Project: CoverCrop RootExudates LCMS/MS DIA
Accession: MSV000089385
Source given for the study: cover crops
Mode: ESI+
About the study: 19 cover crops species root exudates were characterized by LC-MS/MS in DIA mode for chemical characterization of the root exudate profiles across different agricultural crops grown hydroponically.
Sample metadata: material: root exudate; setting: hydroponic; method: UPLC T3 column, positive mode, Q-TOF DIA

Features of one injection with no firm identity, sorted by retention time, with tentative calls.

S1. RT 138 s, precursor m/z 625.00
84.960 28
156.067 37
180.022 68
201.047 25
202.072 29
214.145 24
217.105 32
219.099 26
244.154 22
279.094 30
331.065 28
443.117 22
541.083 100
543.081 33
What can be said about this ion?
Reads as inorganic or metal-containing ion. A better scan would help confirm this. Estimated probability 0.78.

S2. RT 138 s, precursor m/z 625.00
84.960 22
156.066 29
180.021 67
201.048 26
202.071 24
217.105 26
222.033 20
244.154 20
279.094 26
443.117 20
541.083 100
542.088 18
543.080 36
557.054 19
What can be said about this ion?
Reads as inorganic or metal-containing ion. A better scan would help confirm this. Estimated probability 0.78.

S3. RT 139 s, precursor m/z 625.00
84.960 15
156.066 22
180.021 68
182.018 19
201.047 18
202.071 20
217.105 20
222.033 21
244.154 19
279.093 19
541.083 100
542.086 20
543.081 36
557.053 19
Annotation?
Reads as inorganic or metal-containing ion. A better scan would help confirm this. Estimated probability 0.78.

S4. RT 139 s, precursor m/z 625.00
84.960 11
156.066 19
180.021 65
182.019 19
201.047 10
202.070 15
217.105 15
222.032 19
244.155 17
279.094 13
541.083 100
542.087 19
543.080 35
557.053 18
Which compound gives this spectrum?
Reads as inorganic or metal-containing ion. A better scan would help confirm this. Estimated probability 0.78.

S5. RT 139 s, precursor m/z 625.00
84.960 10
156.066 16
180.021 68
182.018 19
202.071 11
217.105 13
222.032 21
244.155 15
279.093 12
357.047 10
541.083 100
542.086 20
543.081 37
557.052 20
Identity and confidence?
Reads as inorganic or metal-containing ion. A better scan would help confirm this. Estimated probability 0.78.

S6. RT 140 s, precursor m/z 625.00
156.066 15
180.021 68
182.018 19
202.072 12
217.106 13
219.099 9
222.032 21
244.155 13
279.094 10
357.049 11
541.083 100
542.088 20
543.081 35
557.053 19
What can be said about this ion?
Reads as inorganic or metal-containing ion. A better scan would help confirm this. Estimated probability 0.78.

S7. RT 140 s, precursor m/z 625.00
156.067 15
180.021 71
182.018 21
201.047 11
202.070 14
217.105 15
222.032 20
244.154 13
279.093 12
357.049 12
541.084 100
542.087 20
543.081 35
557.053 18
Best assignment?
Reads as inorganic or metal-containing ion. A better scan would help confirm this. Estimated probability 0.78.

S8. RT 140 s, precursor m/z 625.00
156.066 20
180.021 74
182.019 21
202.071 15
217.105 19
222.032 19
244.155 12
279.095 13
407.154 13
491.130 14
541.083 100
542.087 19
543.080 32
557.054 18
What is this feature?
Reads as inorganic or metal-containing ion. A better scan would help confirm this. Estimated probability 0.78.

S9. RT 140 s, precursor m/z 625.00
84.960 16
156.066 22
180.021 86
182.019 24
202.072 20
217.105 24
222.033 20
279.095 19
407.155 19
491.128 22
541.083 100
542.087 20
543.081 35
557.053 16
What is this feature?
Reads as inorganic or metal-containing ion. A better scan would help confirm this. Estimated probability 0.78.

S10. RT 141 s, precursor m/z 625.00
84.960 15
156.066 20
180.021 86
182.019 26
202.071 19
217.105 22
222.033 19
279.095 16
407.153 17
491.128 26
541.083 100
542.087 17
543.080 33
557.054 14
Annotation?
Reads as inorganic or metal-containing ion. A better scan would help confirm this. Estimated probability 0.78.

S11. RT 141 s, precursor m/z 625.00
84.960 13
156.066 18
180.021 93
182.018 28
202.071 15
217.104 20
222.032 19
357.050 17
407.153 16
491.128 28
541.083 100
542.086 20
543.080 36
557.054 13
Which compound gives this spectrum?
Reads as inorganic or metal-containing ion. A better scan would help confirm this. Estimated probability 0.78.

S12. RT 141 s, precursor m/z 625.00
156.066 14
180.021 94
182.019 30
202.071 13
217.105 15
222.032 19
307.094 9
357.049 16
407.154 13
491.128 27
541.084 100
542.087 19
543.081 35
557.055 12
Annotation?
Reads as inorganic or metal-containing ion. A better scan would help confirm this. Estimated probability 0.78.

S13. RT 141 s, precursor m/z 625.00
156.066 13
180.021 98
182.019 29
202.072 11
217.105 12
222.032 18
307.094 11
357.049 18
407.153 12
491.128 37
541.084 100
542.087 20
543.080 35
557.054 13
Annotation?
Reads as inorganic or metal-containing ion. A better scan would help confirm this. Estimated probability 0.78.

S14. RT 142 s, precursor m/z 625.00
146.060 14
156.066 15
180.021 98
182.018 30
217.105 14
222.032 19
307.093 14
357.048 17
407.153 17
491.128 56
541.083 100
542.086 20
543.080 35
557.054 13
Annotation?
Reads as inorganic or metal-containing ion. A better scan would help confirm this. Estimated probability 0.78.

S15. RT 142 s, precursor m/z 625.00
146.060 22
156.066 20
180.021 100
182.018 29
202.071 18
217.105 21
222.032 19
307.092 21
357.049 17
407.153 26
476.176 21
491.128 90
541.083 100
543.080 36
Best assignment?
Reads as inorganic or metal-containing ion. A better scan would help confirm this. Estimated probability 0.78.

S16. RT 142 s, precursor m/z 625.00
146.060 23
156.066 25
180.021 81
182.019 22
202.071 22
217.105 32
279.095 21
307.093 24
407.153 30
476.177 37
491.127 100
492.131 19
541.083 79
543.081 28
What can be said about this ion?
Reads as inorganic or metal-containing ion. A better scan would help confirm this. Estimated probability 0.78.

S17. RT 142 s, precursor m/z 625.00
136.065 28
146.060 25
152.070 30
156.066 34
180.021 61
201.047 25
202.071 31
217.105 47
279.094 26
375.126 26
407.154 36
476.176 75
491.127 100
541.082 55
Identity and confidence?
Reads as inorganic or metal-containing ion. A better scan would help confirm this. Estimated probability 0.78.

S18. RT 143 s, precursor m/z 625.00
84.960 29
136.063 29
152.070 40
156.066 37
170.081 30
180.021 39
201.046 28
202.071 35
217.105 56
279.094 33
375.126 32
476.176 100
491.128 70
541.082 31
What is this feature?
Reads as inorganic or metal-containing ion. A better scan would help confirm this. Estimated probability 0.78.

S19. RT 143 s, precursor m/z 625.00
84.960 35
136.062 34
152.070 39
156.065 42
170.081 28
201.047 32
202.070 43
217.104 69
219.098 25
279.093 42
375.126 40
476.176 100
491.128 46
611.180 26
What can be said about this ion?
Reads as inorganic or metal-containing ion. A better scan would help confirm this. Estimated probability 0.78.

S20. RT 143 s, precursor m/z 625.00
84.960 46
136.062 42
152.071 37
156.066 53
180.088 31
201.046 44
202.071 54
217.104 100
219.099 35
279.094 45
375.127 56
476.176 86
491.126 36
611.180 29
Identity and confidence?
Reads as inorganic or metal-containing ion. A better scan would help confirm this. Estimated probability 0.78.

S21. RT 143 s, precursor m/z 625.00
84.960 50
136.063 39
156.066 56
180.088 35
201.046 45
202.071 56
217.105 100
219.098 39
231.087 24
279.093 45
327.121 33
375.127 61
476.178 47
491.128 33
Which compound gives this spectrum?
Reads as inorganic or metal-containing ion. A better scan would help confirm this. Estimated probability 0.78.

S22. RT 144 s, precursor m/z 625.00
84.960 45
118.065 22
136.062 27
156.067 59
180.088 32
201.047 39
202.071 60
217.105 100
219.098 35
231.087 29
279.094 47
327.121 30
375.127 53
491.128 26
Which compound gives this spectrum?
Reads as inorganic or metal-containing ion. A better scan would help confirm this. Estimated probability 0.78.

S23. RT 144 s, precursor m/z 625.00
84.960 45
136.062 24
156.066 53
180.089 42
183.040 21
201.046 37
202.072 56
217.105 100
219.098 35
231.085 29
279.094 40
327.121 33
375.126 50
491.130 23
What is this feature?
Reads as inorganic or metal-containing ion. A better scan would help confirm this. Estimated probability 0.78.

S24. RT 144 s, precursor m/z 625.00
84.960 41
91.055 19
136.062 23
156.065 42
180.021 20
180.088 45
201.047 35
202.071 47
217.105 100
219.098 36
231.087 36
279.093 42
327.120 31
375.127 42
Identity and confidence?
Reads as inorganic or metal-containing ion. A better scan would help confirm this. Estimated probability 0.78.

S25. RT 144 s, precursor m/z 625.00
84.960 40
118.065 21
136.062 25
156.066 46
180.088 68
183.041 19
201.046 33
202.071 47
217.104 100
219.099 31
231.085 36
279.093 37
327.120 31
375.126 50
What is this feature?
Reads as inorganic or metal-containing ion. A better scan would help confirm this. Estimated probability 0.78.

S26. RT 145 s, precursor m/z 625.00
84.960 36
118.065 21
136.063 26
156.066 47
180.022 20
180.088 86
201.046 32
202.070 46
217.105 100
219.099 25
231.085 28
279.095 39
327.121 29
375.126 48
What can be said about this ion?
Reads as inorganic or metal-containing ion. A better scan would help confirm this. Estimated probability 0.78.

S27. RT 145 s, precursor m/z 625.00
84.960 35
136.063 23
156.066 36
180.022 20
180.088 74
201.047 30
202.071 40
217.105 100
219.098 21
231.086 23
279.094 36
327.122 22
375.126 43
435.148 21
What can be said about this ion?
Reads as inorganic or metal-containing ion. A better scan would help confirm this. Estimated probability 0.78.

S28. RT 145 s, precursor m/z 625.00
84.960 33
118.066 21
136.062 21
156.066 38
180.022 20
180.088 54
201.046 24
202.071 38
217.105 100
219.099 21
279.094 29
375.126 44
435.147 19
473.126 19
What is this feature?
Reads as inorganic or metal-containing ion. A better scan would help confirm this. Estimated probability 0.78.

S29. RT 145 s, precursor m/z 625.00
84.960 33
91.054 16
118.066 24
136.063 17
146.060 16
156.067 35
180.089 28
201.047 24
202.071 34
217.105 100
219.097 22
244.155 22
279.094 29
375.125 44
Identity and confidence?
Reads as inorganic or metal-containing ion. A better scan would help confirm this. Estimated probability 0.78.
